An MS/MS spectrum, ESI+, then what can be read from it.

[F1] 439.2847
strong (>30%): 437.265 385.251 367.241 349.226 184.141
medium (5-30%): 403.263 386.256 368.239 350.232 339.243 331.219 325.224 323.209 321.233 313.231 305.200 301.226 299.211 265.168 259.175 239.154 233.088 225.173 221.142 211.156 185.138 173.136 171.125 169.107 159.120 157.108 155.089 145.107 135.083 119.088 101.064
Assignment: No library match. No confident formula. Precursor loses 2 H2O to 403.263, 3 H2O to 385.251. RT = 245 s

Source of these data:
Sample origin: Homo sapiens
Mass spectrometer: maXis
Preparation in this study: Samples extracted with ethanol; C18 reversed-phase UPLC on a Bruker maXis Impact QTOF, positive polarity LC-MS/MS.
Clinical group: healthy late preterm infant
Method: C18 RP-UPLC maXis Impact positive mode
Material: feces
MassIVE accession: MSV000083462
